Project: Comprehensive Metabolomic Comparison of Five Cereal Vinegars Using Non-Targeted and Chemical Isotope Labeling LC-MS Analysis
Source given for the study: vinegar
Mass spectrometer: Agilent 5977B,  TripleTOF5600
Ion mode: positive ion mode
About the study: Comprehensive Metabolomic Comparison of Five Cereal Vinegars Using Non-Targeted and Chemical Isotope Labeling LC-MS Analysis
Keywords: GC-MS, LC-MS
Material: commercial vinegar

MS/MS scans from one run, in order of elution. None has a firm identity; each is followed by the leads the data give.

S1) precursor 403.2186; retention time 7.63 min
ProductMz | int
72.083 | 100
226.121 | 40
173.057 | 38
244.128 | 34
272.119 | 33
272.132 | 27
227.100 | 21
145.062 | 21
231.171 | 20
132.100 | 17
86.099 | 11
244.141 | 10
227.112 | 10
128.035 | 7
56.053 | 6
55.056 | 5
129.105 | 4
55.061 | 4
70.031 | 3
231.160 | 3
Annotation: Ion C17H31N4O7+, likely [M+H]+ of C17H30N4O7; structure open.
Peak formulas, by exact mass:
- 231.171 C11H23N2O3+
- 227.112 C8H19O7+
- 227.100 C5H15N4O6+
- 226.121 C12H18O4+•
- 173.057 C6H9N2O4+
- 145.062 C5H9N2O3+
- 128.035 C5H6NO3+

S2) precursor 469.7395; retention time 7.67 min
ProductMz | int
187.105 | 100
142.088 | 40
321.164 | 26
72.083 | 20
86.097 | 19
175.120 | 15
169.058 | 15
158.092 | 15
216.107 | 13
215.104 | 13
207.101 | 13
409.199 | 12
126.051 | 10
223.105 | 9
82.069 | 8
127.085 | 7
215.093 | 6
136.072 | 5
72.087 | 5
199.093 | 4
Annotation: Low-mass fragments fit 142.088 C7H12NO2+, 86.097 C5H12N+. Possible markers: 86.097 (leucine or isoleucine immonium).

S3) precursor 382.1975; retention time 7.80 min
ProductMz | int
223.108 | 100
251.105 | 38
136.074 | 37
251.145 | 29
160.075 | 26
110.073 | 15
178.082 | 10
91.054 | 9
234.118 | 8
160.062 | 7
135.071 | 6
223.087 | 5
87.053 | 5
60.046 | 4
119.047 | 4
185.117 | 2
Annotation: Tentatively Ser-Tyr-Ile, CCC(C)C(NC(=O)C(Cc1ccc(O)cc1)NC(=O)C(N)CO)C(=O)O or a related isomer (C18H27N3O6, [M+H]+).
Chance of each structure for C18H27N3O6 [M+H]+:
- Ser-Tyr-Ile, CCC(C)C(NC(=O)C(Cc1ccc(O)cc1)NC(=O)C(N)CO)C(=O)O (0.17)
- Ser-Tyr-Leu, CC(C)CC(NC(=O)C(Cc1ccc(O)cc1)NC(=O)C(N)CO)C(=O)O (0.13)
- other (0.70)
Peak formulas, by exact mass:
- 251.105 C12H15N2O4+
- 223.108 C11H15N2O3+
- 178.082 C5H12N3O4+
- 160.075 C10H10NO+
- 160.062 C6H10NO4+
- 91.054 C7H7+

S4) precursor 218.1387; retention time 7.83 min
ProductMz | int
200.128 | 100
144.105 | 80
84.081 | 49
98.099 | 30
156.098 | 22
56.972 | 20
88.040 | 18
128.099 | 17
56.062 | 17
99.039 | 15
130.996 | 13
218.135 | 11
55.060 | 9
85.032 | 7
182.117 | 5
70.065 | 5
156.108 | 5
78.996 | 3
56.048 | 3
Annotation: Ion formula C10H20NO4+; adduct and structure open. A better scan would help confirm this. Much of the strong signal is not assigned to this ion.

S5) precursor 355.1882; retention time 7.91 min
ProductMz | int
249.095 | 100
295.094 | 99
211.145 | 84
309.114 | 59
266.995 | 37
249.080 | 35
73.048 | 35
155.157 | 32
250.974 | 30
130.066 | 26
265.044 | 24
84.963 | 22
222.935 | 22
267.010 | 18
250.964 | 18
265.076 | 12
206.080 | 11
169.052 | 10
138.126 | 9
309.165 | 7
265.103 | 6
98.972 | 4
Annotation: Best ion formula, uncertain: C17H27N2O6+. A better scan would help confirm this. Much of the strong signal is not assigned to this ion.

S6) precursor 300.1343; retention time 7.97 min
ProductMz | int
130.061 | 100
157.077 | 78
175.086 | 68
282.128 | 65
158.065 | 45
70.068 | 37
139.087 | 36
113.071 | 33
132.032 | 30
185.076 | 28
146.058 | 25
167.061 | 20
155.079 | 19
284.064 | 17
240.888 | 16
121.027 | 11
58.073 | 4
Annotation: Formula candidates: C16H18N3O3+ (score 0.89, explains 53%). If right, neutral C16H17N3O3, [M+H]+. Under C16H18N3O3+: fragments: 175.086 C10H11N2O+, 167.061 C11H7N2+, 157.077 C10H9N2+, 139.087 C7H11N2O+, 130.061 C4H8N3O2+, 113.071 C5H9N2O+.

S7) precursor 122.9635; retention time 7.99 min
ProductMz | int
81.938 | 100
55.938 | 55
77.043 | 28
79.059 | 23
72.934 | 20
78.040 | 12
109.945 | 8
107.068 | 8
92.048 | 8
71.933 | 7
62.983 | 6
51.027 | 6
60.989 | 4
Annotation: Likely inorganic or metal-containing ion.

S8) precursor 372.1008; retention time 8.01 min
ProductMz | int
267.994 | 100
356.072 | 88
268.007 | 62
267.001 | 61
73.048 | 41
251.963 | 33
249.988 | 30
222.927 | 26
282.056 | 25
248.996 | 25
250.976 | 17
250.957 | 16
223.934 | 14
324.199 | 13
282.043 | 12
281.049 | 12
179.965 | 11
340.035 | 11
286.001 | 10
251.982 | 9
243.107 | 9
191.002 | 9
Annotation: Formula candidates: C18H18N3O4S+ (score 0.30, explains 47%).

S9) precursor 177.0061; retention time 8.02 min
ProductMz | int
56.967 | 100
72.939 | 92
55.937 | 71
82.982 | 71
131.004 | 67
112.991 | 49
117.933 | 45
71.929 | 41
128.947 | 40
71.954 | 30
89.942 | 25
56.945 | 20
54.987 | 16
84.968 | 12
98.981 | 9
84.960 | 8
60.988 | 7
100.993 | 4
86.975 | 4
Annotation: Likely inorganic or metal-containing ion.

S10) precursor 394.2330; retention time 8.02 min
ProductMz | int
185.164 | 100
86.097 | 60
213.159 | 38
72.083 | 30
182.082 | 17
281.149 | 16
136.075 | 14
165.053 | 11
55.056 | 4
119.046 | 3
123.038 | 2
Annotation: Tentatively Leu-Val-Tyr, CC(C)CC(N)C(=O)NC(C(=O)NC(Cc1ccc(O)cc1)C(=O)O)C(C)C or a related isomer (C20H31N3O5, [M+H]+).
Chance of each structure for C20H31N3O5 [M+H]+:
- Leu-Val-Tyr, CC(C)CC(N)C(=O)NC(C(=O)NC(Cc1ccc(O)cc1)C(=O)O)C(C)C (0.23)
- Ile-Val-Tyr, CCC(C)C(N)C(=O)NC(C(=O)NC(Cc1ccc(O)cc1)C(=O)O)C(C)C (0.12)
- other (0.65)
Peak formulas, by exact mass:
- 281.149 C14H21N2O4+
- 213.159 C11H21N2O2+
- 185.164 C10H21N2O+
- 182.082 C9H12NO3+
- 165.053 C7H7N3O2+•
- 136.075 C8H10NO+
- 86.097 C5H12N+

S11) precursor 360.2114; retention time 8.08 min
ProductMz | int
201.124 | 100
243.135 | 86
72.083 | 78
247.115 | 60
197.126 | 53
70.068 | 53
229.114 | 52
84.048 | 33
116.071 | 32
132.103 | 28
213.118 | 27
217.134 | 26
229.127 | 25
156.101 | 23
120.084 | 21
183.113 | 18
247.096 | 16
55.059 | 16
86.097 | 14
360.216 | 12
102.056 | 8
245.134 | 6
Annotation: Best ion formula, uncertain: C16H30N3O6+. A better scan would help confirm this.

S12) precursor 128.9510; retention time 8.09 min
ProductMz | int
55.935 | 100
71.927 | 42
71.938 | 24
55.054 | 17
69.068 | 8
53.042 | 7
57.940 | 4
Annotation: Likely inorganic or metal-containing ion.

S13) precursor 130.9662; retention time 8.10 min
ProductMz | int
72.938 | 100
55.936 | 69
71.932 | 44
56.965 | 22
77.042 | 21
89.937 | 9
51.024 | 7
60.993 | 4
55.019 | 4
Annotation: Likely inorganic or metal-containing ion.

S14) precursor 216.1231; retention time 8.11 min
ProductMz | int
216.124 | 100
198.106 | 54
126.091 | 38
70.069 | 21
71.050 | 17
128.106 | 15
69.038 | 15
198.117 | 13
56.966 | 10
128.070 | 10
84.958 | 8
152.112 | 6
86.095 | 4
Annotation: Ion C10H18NO4+, likely [M+H]+ of C10H17NO4; structure open.

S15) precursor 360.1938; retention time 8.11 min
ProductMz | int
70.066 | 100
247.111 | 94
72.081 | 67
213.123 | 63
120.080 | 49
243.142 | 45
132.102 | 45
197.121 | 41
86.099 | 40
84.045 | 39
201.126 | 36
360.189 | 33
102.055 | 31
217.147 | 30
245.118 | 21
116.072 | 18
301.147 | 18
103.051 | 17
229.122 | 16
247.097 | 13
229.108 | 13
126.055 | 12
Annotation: Best ion formula, uncertain: C19H26N3O4+. A better scan would help confirm this.
Chance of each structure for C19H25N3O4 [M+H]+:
- Pro-Pro-Phe, O=C(O)C(Cc1ccccc1)NC(=O)C1CCCN1C(=O)C1CCCN1 (0.45)
- other (0.55)
Peak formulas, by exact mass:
- 360.189 C19H26N3O4+ (precursor)
- 247.111 C18H15O+
- 247.097 C14H15O4+
- 245.118 C15H17O3+
- 229.122 C15H17O2+
- 229.108 C9H15N3O4+•
- 217.147 C14H19NO+•
- 213.123 C10H17N2O3+
- 201.126 C12H15N3+•
- 197.121 C14H15N+•
- 132.102 C6H14NO2+
- 126.055 C6H8NO2+
- 120.080 C8H10N+
- 103.051 C3H7N2O2+
- 102.055 C4H8NO2+
- 84.045 C4H6NO+
- 72.081 C4H10N+
- 70.066 C4H8N+

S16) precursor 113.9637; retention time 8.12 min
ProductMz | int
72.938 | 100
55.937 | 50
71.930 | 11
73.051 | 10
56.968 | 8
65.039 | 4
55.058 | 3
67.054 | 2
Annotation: Likely inorganic or metal-containing ion.

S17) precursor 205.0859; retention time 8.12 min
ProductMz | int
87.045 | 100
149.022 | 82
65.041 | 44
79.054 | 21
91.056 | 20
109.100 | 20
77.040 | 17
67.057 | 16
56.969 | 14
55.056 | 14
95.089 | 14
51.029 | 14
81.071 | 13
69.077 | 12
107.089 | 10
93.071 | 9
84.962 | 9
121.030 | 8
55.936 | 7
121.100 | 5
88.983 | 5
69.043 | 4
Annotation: Ion formula C12H13O3+; adduct and structure open. A better scan would help confirm this. Much of the strong signal is not assigned to this ion.

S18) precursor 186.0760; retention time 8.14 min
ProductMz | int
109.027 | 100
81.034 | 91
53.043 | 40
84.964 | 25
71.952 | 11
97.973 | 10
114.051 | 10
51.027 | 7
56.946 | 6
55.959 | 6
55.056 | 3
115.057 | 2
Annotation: Ion formula C8H12NO4+; adduct and structure open. Another ion of the same compound would help confirm this.

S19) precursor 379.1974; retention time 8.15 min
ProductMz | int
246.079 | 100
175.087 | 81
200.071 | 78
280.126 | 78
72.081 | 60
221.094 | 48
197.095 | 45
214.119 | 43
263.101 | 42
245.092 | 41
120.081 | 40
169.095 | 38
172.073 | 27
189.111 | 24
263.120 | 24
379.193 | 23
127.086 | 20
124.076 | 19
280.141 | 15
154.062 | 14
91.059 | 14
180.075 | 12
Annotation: Likely Val-Asn-Phe, CC(C)C(N)C(=O)NC(CC(N)=O)C(=O)NC(Cc1ccccc1)C(=O)O or a close isomer (C18H26N4O5, [M+H]+).
Chance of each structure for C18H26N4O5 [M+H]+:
- Val-Asn-Phe, CC(C)C(N)C(=O)NC(CC(N)=O)C(=O)NC(Cc1ccccc1)C(=O)O (0.82)
- other (0.18)
Peak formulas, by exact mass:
- 280.141 C14H20N2O4+•
- 263.120 C17H15N2O+
- 263.101 C13H15N2O4+
- 246.079 C16H10N2O+•
- 245.092 C13H13N2O3+
- 221.094 C11H13N2O3+
- 214.119 C9H16N3O3+
- 200.071 C12H10NO2+
- 175.087 C10H11N2O+
- 154.062 C6H8N3O2+
- 127.086 C6H11N2O+
- 124.076 C7H10NO+
- 120.081 C8H10N+
- 72.081 C4H10N+

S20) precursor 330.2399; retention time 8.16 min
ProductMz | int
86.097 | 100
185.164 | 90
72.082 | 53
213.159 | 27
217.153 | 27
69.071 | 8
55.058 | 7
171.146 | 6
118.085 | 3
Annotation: Best ion formula, uncertain: C16H32N3O4+. A better scan would help confirm this.

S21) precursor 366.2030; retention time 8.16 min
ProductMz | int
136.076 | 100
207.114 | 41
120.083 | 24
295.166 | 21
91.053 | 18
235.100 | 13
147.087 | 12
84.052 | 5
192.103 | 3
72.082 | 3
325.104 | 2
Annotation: Tentatively Ala-Tyr-Leu, CC(C)CC(NC(=O)C(Cc1ccc(O)cc1)NC(=O)C(C)N)C(=O)O or a related isomer (C18H27N3O5, [M+H]+).
Peak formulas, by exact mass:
- 295.166 C15H23N2O4+ loss of C3H5NO
- 235.100 C16H13NO+•
- 207.114 C11H15N2O2+
- 136.076 C8H10NO+
- 91.053 C7H7+

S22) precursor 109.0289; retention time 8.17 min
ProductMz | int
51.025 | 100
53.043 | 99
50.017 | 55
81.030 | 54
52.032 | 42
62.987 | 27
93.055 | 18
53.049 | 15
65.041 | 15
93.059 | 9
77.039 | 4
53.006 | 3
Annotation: Ion C6H5O2+, likely [M+H]+ of C6H4O2; structure open. Much of the strong signal is not assigned to this ion.
